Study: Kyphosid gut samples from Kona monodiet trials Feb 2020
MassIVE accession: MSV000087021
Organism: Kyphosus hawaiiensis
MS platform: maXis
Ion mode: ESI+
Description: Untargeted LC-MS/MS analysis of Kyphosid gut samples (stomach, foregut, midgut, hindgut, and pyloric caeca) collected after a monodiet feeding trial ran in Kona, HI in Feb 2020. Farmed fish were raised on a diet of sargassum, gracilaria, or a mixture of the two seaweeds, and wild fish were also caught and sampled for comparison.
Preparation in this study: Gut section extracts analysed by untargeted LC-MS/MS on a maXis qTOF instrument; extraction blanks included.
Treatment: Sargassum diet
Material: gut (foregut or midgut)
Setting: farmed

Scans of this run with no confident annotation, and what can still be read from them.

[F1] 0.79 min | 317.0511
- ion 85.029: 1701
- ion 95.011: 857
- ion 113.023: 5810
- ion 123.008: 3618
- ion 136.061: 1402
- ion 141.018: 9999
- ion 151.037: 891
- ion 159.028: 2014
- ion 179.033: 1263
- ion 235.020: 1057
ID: Ion formula probably C12H13O10+.
Peak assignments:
  85.029 = C4H5O2+
  113.023 = C5H5O3+
  141.018 = C6H5O4+
  159.028 = C6H7O5+
  179.033 = C9H7O4+

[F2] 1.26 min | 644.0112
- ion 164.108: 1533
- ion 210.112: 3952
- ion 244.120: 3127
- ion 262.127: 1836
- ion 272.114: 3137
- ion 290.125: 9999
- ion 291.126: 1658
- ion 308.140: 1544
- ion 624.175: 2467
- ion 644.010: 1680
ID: Small ions: 164.108 C10H14NO+. No confident formula. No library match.

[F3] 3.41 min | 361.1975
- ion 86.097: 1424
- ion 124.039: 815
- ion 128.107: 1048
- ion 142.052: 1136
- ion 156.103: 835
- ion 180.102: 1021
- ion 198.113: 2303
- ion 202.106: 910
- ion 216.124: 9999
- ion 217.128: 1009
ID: Tentative formulas, best first: C16H29N2O7+ (85% of fragment height). If right, neutral C16H28N2O7, [M+H]+. If C16H29N2O7+: fragment formulas: 216.124 C10H18NO4+, 202.106 C9H16NO4+, 198.113 C10H16NO3+, 180.102 C10H14NO2+, 156.103 C8H14NO2+, 128.107 C7H14NO+, 124.039 C6H6NO2+, 86.097 C5H12N+. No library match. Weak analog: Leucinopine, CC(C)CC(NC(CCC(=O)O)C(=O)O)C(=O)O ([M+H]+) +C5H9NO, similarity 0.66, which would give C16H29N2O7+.

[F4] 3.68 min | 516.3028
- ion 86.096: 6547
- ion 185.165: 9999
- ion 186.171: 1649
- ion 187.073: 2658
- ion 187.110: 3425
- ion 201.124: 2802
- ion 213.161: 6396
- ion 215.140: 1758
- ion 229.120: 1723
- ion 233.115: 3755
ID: Ion C23H42N5O8+, likely [M+H]+ of C23H41N5O8; structure open. This scan alone may not settle the call.
Peak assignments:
  86.096 = C5H12N+
  185.165 = C10H21N2O+
  187.110 = C11H13N3+•
  201.124 = C9H17N2O3+
  215.140 = C10H19N2O3+
  229.120 = C13H15N3O+•
  233.115 = C12H15N3O2+•

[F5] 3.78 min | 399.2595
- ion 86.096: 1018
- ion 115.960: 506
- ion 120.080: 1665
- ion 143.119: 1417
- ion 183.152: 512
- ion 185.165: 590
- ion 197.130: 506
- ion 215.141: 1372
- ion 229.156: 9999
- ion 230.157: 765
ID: Ion formula probably C19H35N4O5+. This scan alone may not settle the call.

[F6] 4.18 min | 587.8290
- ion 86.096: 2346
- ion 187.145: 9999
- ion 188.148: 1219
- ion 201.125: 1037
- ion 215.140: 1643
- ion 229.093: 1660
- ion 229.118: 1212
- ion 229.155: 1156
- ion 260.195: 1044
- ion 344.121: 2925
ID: Small ions: 86.096 C5H12N+. Commonly read as 86.096 (leucine or isoleucine immonium), though other structures fit. No confident formula. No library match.

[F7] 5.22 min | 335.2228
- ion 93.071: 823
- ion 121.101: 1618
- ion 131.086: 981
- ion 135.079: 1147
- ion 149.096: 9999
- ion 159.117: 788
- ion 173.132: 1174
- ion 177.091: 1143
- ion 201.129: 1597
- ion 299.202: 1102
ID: Ion C20H31O4+, likely [M+H]+ of C20H30O4; structure open.
Peak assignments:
  93.071 = C7H9+
  121.101 = C9H13+
  131.086 = C10H11+
  135.079 = C9H11O+
  149.096 = C10H13O+
  159.117 = C12H15+
  173.132 = C13H17+
  177.091 = C11H13O2+
  299.202 = C20H27O2+

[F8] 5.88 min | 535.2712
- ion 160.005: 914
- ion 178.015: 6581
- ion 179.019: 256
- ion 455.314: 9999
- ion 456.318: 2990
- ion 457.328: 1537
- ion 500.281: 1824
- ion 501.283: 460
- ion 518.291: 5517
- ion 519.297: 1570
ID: Ion formula probably C27H44NaO7S+. This scan alone may not settle the call.

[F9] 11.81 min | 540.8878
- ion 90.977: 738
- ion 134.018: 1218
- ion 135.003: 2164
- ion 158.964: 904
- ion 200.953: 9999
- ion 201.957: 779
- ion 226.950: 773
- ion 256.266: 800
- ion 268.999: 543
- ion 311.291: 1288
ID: Likely inorganic or metal-containing ion.
